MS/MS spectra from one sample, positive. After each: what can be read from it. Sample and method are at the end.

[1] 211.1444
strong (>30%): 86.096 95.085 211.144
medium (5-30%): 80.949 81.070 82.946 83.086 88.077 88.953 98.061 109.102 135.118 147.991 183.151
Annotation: Best ion formula, uncertain: C11H19N2O2+. A better scan would help confirm this. (p = 0.88). RT 4.7 min.
Assigned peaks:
  211.144 = C11H19N2O2+ precursor
  109.102 = C8H13+
  98.061 = C5H8NO+
  95.085 = C7H11+
  88.077 = C4H10NO+
  86.096 = C5H12N+
  83.086 = C6H11+
  81.070 = C6H9+

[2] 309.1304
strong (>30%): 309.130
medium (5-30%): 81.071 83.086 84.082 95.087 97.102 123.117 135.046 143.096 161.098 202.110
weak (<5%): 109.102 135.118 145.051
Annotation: Best ion formula, uncertain: C11H21N2O8+. The call may need more than this one scan. RT 4.7 min.

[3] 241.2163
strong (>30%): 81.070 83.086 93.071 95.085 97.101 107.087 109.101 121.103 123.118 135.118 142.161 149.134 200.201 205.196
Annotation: Ion formula C15H29O2+; adduct and structure open. This ion alone may not settle the call. RT 4.9 min.

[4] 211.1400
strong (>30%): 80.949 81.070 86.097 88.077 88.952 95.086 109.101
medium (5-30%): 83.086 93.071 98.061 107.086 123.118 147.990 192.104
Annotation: Fragments with one fitting formula: 86.097 C5H12N+. RT 5.1 min.

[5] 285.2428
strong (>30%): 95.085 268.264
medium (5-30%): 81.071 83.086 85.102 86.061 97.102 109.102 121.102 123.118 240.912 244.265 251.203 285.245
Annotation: Best ion formula, uncertain: C17H33O3+. RT 5.3 min.

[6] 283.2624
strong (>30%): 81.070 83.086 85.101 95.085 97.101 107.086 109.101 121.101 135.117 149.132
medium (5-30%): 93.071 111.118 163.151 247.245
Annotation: C18H35O2+; most likely C18H34O2 as [M+H]+. No structure assigned. Likely class: Fatty Acyls. (p = 0.86). RT 5.3 min.
Assigned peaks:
  109.101 = C8H13+
  107.086 = C8H11+
  97.101 = C7H13+
  95.085 = C7H11+
  93.071 = C7H9+
  85.101 = C6H13+
  83.086 = C6H11+
  81.070 = C6H9+

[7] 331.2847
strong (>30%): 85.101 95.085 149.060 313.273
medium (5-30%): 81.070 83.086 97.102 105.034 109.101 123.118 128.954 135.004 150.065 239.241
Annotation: Ion formula C19H39O4+; adduct and structure open. (p = 1.00). RT 5.6 min.
Assigned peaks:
  313.273 = C19H37O3+ loss of H2O
  109.101 = C8H13+
  97.102 = C7H13+
  95.085 = C7H11+
  85.101 = C6H13+
  83.086 = C6H11+
  81.070 = C6H9+

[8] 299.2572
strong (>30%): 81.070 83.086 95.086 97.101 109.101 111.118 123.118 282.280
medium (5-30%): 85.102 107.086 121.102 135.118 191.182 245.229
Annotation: Best ion formula, uncertain: C18H35O3+. (p = 0.78). RT 5.6 min.
Assigned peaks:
  109.101 = C8H13+
  107.086 = C8H11+
  97.101 = C7H13+
  95.086 = C7H11+
  85.102 = C6H13+
  83.086 = C6H11+
  81.070 = C6H9+

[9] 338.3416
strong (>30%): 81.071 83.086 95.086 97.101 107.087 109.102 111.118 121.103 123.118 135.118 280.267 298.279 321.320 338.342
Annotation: Best ion formula, uncertain: C22H44NO+. The call may need more than this one scan. RT 5.6 min.

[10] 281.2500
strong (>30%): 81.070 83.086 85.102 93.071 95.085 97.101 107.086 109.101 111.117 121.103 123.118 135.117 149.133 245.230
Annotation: Mass differences fit 2 H2O to 245.230. Fragments with one fitting formula: 81.070 C6H9+. RT 5.7 min.

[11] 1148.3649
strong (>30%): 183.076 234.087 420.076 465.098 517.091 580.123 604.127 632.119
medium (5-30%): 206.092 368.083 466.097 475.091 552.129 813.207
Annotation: C51H54N15O15S+; most likely C51H53N15O15S as [M+H]+. No structure assigned. (p = 0.80). RT 5.7 min.

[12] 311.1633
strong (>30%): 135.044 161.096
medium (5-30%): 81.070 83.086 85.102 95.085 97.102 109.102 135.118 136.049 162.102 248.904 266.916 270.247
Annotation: [M+H]+ of C20H22O3, probably Avobenzone, COc1ccc(C(=O)CC(=O)c2ccc(C(C)(C)C)cc2)cc1. A better scan would help confirm this. (p = 0.90). RT 5.8 min.
Structure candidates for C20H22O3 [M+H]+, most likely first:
  Avobenzone, COc1ccc(C(=O)CC(=O)c2ccc(C(C)(C)C)cc2)cc1 (90%)
  none of these (10%)
Assigned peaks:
  161.096 = C11H13O+ (*C(=O)c1ccc(C(C)(C)C)cc1)
  135.044 = C8H7O2+ methylenedioxybenzyl or methoxybenzoyl
  109.102 = C8H13+
  97.102 = C7H13+
  95.085 = C7H11+
  85.102 = C6H13+
  83.086 = C6H11+
  81.070 = C6H9+

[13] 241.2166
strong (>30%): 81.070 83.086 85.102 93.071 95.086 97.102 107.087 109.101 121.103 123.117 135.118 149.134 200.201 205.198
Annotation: Best ion formula, uncertain: C15H29O2+. This ion alone may not settle the call. (p = 0.69). RT 5.9 min.
Assigned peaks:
  109.101 = C8H13+
  97.102 = C7H13+
  95.086 = C7H11+
  93.071 = C7H9+
  85.102 = C6H13+
  83.086 = C6H11+
  81.070 = C6H9+

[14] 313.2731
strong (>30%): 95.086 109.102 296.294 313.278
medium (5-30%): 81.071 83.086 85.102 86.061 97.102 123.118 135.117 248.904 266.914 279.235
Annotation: Best ion formula, uncertain: C19H37O3+. This ion alone may not settle the call. RT 5.9 min.

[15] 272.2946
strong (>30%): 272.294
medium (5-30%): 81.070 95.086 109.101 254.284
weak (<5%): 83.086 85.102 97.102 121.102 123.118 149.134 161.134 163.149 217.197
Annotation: Best ion formula, uncertain: C17H38NO+. (p = 0.89). RT 5.9 min.
Assigned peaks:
  272.294 = C17H38NO+ precursor
  254.284 = C17H36N+ loss of H2O
  109.101 = C8H13+
  97.102 = C7H13+
  95.086 = C7H11+
  85.102 = C6H13+
  83.086 = C6H11+
  81.070 = C6H9+

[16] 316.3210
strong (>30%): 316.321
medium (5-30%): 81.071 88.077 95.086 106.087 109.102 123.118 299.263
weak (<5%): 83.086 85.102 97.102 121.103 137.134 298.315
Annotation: Best ion formula, uncertain: C19H42NO2+. (p = 0.84). RT 6.0 min.
Assigned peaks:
  316.321 = C19H42NO2+ precursor
  106.087 = C4H12NO2+
  97.102 = C7H13+
  95.086 = C7H11+
  88.077 = C4H10NO+
  85.102 = C6H13+
  83.086 = C6H11+
  81.071 = C6H9+

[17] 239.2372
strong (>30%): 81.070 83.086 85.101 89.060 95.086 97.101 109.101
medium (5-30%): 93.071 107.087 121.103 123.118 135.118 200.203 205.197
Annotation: Best ion formula, uncertain: C16H31O+. The call may need more than this one scan. (p = 0.67). RT 6.0 min.
Structure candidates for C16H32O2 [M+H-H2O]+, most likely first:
  Palmitic acid, CCCCCCCCCCCCCCCC(=O)O (24%)
  1-hydroxyhexadecan-4-one, CCCCCCCCCCCCC(=O)CCCO (3%)
  none of these (73%)
Assigned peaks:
  109.101 = C8H13+
  107.087 = C8H11+
  97.101 = C7H13+
  95.086 = C7H11+
  93.071 = C7H9+
  85.101 = C6H13+
  83.086 = C6H11+
  81.070 = C6H9+

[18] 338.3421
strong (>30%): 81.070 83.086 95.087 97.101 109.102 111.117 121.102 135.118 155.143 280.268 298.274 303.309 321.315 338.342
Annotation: A weak lead: FA 22:1 amide, C22H43NO, [M+H]+. (p = 0.51). RT 6.1 min.
Assigned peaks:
  338.342 = C22H44NO+ precursor
  321.315 = C22H41O+ loss of NH3
  155.143 = C10H19O+
  111.117 = C8H15+
  109.102 = C8H13+
  97.101 = C7H13+
  95.087 = C7H11+
  83.086 = C6H11+
  81.070 = C6H9+

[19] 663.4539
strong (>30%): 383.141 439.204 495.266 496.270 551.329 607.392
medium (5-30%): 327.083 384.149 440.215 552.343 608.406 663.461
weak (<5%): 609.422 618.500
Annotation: Likely Tris(2,4-di-tert-butylphenyl)phosphate, CC(C)(C)c1ccc(OP(=O)(Oc2ccc(C(C)(C)C)cc2C(C)(C)C)Oc2ccc(C(C)(C)C)cc2C(C)(C)C)c(C(C)(C)C)c1 or a close isomer (C42H63O4P, [M+H]+). (p = 0.72). RT 6.1 min.
Structure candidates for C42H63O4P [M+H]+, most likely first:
  Tris(2,4-di-tert-butylphenyl)phosphate, CC(C)(C)c1ccc(OP(=O)(Oc2ccc(C(C)(C)C)cc2C(C)(C)C)Oc2ccc(C(C)(C)C)cc2C(C)(C)C)c(C(C)(C)C)c1 (40%)
  none of these (60%)
Assigned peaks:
  663.461 = C42H64O4P+ precursor
  607.392 = C38H56O4P+ loss of C4H8
  551.329 = C34H48O4P+
  495.266 = C30H40O4P+
  439.204 = C26H32O4P+
  383.141 = C22H24O4P+

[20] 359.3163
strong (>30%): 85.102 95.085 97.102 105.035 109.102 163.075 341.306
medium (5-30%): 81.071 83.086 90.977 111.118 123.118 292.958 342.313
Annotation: Ion formula C21H43O4+; adduct and structure open. (p = 1.00). RT 6.1 min.
Assigned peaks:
  341.306 = C21H41O3+ loss of H2O
  111.118 = C8H15+
  109.102 = C8H13+
  97.102 = C7H13+
  95.085 = C7H11+
  85.102 = C6H13+
  83.086 = C6H11+
  81.071 = C6H9+

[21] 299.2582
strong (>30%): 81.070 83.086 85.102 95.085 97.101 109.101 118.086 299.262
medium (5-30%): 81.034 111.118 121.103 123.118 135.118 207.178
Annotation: Best ion formula, uncertain: C18H35O3+. (p = 0.78). RT 6.1 min.
Assigned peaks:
  109.101 = C8H13+
  97.101 = C7H13+
  95.085 = C7H11+
  85.102 = C6H13+
  83.086 = C6H11+
  81.070 = C6H9+
  81.034 = C5H5O+

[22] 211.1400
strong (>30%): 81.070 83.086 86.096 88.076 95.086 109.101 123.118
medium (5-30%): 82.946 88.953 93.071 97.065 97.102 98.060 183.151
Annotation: Fragments with one fitting formula: 86.096 C5H12N+, 83.086 C6H11+. RT 6.2 min.

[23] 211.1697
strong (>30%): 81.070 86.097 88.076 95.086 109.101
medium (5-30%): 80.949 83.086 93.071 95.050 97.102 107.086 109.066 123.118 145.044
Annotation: Fragments with one fitting formula: 109.101 C8H13+, 107.086 C8H11+, 95.086 C7H11+, 95.050 C6H7O+, 93.071 C7H9+, 83.086 C6H11+, 81.070 C6H9+. RT 6.2 min.

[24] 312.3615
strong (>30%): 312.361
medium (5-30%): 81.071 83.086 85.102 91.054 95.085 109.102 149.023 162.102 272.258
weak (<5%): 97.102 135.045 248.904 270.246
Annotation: Fragments with one fitting formula: 97.102 C7H13+, 95.085 C7H11+, 91.054 C7H7+, 83.086 C6H11+, 81.071 C6H9+. RT 6.3 min.

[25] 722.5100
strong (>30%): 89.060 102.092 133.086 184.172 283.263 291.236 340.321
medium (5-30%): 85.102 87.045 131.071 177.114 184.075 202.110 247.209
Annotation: Fragments with one fitting formula: 133.086 C6H13O3+, 89.060 C4H9O2+, 85.102 C6H13+. RT 6.3 min.

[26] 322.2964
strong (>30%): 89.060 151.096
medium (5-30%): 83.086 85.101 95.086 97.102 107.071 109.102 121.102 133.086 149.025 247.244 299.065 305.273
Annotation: Tentatively 2-[2-(2-undecoxyethoxy)ethoxy]ethanol, CCCCCCCCCCCOCCOCCOCCO or a related isomer (C17H36O4, [M+NH4]+). (p = 0.65). RT 6.3 min.
Structure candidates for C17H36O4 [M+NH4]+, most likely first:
  2-[2-(2-undecoxyethoxy)ethoxy]ethanol, CCCCCCCCCCCOCCOCCOCCO (65%)
  2-[2-[2-(9-methyldecoxy)ethoxy]ethoxy]ethanol, CC(C)CCCCCCCCOCCOCCOCCO (7%)
  none of these (28%)
Assigned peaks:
  151.096 = C6H15O4+
  107.071 = C4H11O3+
  97.102 = C7H13+
  95.086 = C7H11+
  85.101 = C6H13+
  83.086 = C6H11+

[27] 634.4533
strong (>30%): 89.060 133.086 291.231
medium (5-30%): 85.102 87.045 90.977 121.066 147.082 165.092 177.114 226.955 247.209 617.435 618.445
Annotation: Ion formula C33H64NO10+; adduct and structure open. A better scan would help confirm this. (p = 0.98). RT 6.4 min.
Assigned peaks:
  291.231 = C19H31O2+
  177.114 = C11H15NO+•
  165.092 = C10H13O2+
  133.086 = C6H13O3+
  89.060 = C4H9O2+
  87.045 = C4H7O2+
  85.102 = C6H13+

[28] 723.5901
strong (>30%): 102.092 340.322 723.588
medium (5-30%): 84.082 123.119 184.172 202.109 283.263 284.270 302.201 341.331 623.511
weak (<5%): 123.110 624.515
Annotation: C42H79N2O7+; most likely C42H78N2O7 as [M+H]+. No structure assigned. (p = 0.74). RT 6.5 min.
Structure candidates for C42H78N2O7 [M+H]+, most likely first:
  CCCCCCCCCCCCCCCC(=O)OCCN1C(C)(C)CC(OC(=O)CCC(=O)OC2CC(C)(C)N(CCO)C(C)(C)C2)CC1(C)C (in silico) (19%)
  none of these (81%)
Assigned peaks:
  723.588 = C42H79N2O7+ precursor
  340.322 = C21H42NO2+
  283.263 = C18H35O2+
  202.109 = C12H14N2O+•
  102.092 = C5H12NO+
  84.082 = C5H10N+

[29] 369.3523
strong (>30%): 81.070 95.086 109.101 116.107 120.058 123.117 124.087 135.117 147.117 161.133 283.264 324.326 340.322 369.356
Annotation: Fragments with one fitting formula: 161.133 C12H17+, 147.117 C11H15+, 124.087 C6H10N3+, 116.107 C6H14NO+, 109.101 C8H13+, 95.086 C7H11+, 81.070 C6H9+. RT 6.6 min.

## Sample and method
Acquired on: Q Exactive
Preparation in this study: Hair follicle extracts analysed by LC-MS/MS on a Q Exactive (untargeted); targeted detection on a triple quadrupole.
Run type: standard
Study: hair follicles propimycin detection
Tags: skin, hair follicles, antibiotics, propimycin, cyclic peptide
